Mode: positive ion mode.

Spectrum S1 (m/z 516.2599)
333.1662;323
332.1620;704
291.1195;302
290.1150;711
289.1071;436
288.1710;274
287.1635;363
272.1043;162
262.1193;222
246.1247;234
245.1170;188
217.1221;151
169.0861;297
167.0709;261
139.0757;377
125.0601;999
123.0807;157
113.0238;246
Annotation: Small ions: 167.0709 C9H11O3+, 139.0757 C8H11O2+, 125.0601 C7H9O2+, 113.0238 C5H5O3+. Formula: undetermined. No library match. It comes off at 357 s.

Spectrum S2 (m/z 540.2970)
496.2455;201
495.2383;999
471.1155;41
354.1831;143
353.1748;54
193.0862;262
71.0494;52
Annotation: Small ions: 71.0494 C4H7O+. Candidate ion formulas, none certain: C31H42NO7+ 0.40. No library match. It comes off at 358 s.

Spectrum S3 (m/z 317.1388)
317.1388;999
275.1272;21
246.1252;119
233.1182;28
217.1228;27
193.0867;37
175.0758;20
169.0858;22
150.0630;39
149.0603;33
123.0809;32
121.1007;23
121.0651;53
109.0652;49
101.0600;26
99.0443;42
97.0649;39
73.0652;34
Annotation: C18H21O5+; most likely C18H20O5 as [M+H]+. No structure assigned. (p = 0.72). It comes off at 339 s.
Annotated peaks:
317.1388 C18H21O5+ precursor
246.1252 C15H18O3+•
233.1182 C14H17O3+
217.1228 C14H17O2+
193.0867 C11H13O3+
175.0758 C11H11O2+
169.0858 C9H13O3+
149.0603 C9H9O2+
121.1007 C9H13+
121.0651 C8H9O+
109.0652 C7H9O+
101.0600 C5H9O2+
99.0443 C5H7O2+
97.0649 C6H9O+
73.0652 C4H9O+

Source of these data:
Source: Homo sapiens
Instrument: Q Exactive
Sample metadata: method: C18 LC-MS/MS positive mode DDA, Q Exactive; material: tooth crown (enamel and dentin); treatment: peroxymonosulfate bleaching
Title: phase 3 300 human teeth samples
Accession: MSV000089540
